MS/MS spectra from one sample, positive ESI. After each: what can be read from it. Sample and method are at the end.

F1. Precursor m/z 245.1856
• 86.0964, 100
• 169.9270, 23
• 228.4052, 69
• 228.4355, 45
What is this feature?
Composition C12H25N2O3+; not identified further. A better scan would help confirm this. Much of the strong signal is not assigned to this ion. RT = 724 s Energy setting: 50.

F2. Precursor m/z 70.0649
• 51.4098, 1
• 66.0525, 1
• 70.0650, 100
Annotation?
Composition C4H8N+; not identified further. A better scan would help confirm this. RT = 725 s Energy setting: 50.

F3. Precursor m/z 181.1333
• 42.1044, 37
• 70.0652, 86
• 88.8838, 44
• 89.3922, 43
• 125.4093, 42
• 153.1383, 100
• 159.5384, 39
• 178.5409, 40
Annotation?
Composition C10H17N2O+; not identified further. Much of the strong signal is not assigned to this ion. RT = 725 s Energy setting: 50.

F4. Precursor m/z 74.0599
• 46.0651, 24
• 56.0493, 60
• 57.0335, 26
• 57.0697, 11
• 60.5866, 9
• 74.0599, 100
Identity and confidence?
Ion C3H8NO+, likely [M+H]+ of C3H7NO; structure open. The spectrum may be mixed. RT = 721 s Energy setting: 50.
Assigned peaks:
m/z 46.0651 C2H8N+ (loss of CO)
m/z 56.0493 C3H6N+ (loss of H2O)
m/z 57.0335 C3H5O+ (loss of NH3)
m/z 74.0599 precursor
Ranked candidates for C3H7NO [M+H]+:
Aminoacetone, CC(=O)CN, p=0.39
Propanamide, CCC(N)=O, p=0.09
2-aminoprop-2-en-1-ol, C=C(N)CO, p=0.03
other, p=0.49

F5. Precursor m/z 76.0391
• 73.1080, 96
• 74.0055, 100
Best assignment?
Ion formula probably C2H6NO2+. A better scan would help confirm this. Much of the strong signal is not assigned to this ion. RT = 722 s Energy setting: 50.

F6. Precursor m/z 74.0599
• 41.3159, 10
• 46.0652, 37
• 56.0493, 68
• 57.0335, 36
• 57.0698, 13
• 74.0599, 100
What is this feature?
Ion C3H8NO+, likely [M+H]+ of C3H7NO; structure open. The spectrum may be mixed. RT = 726 s Energy setting: 50.
Assigned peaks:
m/z 46.0652 C2H8N+ (loss of CO)
m/z 56.0493 C3H6N+ (loss of H2O)
m/z 57.0335 C3H5O+ (loss of NH3)
m/z 74.0599 precursor
Ranked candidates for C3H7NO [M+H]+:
Aminoacetone, CC(=O)CN, p=0.39
Propanamide, CCC(N)=O, p=0.09
2-aminoprop-2-en-1-ol, C=C(N)CO, p=0.03
other, p=0.49

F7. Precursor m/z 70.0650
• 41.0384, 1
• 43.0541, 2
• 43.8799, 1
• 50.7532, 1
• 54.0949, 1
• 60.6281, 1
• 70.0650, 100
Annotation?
Composition C4H8N+; not identified further. RT = 720 s Energy setting: 50.

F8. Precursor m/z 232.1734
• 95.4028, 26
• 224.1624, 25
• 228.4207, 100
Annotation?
Ion formula probably C11H23N2O3+. The selected precursor is its M+1 isotope peak. RT = 724 s Energy setting: 50.

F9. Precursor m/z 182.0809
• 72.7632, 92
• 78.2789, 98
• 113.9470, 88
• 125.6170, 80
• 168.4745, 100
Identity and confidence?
Composition C9H12NO3+; not identified further. A better scan would help confirm this. Much of the strong signal is not assigned to this ion. RT = 723 s Energy setting: 50.

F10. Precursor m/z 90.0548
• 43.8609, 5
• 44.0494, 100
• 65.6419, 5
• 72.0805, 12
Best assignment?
Tentatively Alanine, CC(N)C(=O)O (C3H7NO2, [M+H]+). Class: Carboxylic acids and derivatives. RT = 722 s Energy setting: 50.
Assigned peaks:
m/z 44.0494 C2H6N+ (loss of CH2O2)
Ranked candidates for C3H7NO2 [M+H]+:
Alanine, CC(N)C(=O)O, p=0.51
Sarcosine, CNCC(=O)O, p=0.13
other, p=0.36

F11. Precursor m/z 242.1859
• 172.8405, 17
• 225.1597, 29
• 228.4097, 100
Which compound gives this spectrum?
Composition C12H24N3O2+; not identified further. A better scan would help confirm this. Much of the strong signal is not assigned to this ion. The spectrum may be mixed. RT = 720 s Energy setting: 50.

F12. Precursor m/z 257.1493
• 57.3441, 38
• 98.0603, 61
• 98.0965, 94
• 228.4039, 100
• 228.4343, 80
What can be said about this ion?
Ion formula probably C12H21N2O4+. Much of the strong signal is not assigned to this ion. RT = 721 s Energy setting: 50.

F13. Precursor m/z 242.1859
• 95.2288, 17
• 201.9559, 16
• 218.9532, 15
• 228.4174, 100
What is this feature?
Composition C12H24N3O2+; not identified further. A better scan would help confirm this. Much of the strong signal is not assigned to this ion. The spectrum may be mixed. RT = 726 s Energy setting: 50.

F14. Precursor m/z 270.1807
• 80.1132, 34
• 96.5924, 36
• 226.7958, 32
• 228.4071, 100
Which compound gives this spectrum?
Composition C13H24N3O3+; not identified further. A better scan would help confirm this. Much of the strong signal is not assigned to this ion. RT = 722 s Energy setting: 50.

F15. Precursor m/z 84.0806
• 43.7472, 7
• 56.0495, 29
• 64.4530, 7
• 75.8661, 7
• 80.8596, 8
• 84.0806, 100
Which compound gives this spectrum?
Composition C5H10N+; not identified further. A better scan would help confirm this. RT = 722 s Energy setting: 50.

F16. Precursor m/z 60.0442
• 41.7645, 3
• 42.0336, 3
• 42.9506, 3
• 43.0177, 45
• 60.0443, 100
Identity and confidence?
Composition C2H6NO+; not identified further. RT = 722 s Energy setting: 50.
Assigned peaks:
m/z 42.0336 C2H4N+ (loss of H2O)
m/z 43.0177 C2H3O+ (loss of NH3)
m/z 60.0443 precursor

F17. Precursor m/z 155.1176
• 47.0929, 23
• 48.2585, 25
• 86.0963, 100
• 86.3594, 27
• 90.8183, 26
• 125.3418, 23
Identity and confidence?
Composition C8H15N2O+; not identified further. A better scan would help confirm this. Much of the strong signal is not assigned to this ion. RT = 726 s Energy setting: 50.

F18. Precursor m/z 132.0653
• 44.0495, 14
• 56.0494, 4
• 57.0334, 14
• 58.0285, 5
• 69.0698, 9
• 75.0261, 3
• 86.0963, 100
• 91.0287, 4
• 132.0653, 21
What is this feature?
Composition C5H10NO3+; not identified further. Much of the strong signal is not assigned to this ion. The spectrum may be mixed. RT = 724 s Energy setting: 50.

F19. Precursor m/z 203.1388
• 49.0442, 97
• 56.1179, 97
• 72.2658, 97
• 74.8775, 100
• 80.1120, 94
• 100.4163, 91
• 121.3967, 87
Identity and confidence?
Composition C9H19N2O3+; not identified further. A better scan would help confirm this. Much of the strong signal is not assigned to this ion. RT = 721 s Energy setting: 50.

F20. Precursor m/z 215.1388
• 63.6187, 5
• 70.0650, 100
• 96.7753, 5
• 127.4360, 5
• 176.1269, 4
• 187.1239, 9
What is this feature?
Composition C10H19N2O3+; not identified further. Class: Carboxylic acids and derivatives. RT = 723 s Energy setting: 50.
Assigned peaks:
m/z 70.0650 C4H8N+

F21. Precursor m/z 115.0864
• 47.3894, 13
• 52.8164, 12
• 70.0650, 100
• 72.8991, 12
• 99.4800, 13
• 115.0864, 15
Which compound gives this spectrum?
Composition C5H11N2O+; not identified further. Class: Carboxylic acids and derivatives. A better scan would help confirm this. RT = 723 s Energy setting: 50.
Assigned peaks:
m/z 70.0650 C4H8N+ (loss of CH3NO)
m/z 115.0864 precursor
Ranked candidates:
3-aminopiperidin-2-one, NC1CCCNC1=O as [M+H]+, p=0.31
Ornithine, NCCCC(N)C(=O)O as [M+H-H2O]+, p=0.25
prolinamide, NC(=O)C1CCCN1 as [M+H]+, p=0.06
other, p=0.38

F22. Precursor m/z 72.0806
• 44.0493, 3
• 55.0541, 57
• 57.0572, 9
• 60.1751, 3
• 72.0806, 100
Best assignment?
Composition C4H10N+; not identified further. May be an in-source fragment. RT = 721 s Energy setting: 50.
Assigned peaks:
m/z 44.0493 C2H6N+ (loss of C2H4)
m/z 55.0541 C4H7+ (loss of NH3)
m/z 72.0806 precursor

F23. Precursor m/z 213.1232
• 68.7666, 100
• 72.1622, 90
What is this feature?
Ion formula probably C10H17N2O3+. A better scan would help confirm this. Much of the strong signal is not assigned to this ion. RT = 724 s Energy setting: 50.

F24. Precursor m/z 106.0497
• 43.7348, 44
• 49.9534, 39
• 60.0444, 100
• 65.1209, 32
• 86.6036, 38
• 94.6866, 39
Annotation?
Composition C3H8NO3+; not identified further. A better scan would help confirm this. Much of the strong signal is not assigned to this ion. RT = 724 s Energy setting: 50.

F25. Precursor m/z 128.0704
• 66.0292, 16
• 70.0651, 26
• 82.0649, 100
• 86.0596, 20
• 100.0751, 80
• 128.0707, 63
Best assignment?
Ion C6H10NO2+, likely [M+H]+ of C6H9NO2; structure open. RT = 721 s Energy setting: 50.
Assigned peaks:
m/z 70.0651 C4H8N+ (loss of C2H2O2)
m/z 82.0649 C5H8N+ (loss of CH2O2)
m/z 86.0596 C4H8NO+ (loss of C2H2O)
m/z 100.0751 C5H10NO+ (loss of CO)
m/z 128.0707 precursor

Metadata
Mass spectrometer: Thermo Orbitrap Exploris 240
Sample: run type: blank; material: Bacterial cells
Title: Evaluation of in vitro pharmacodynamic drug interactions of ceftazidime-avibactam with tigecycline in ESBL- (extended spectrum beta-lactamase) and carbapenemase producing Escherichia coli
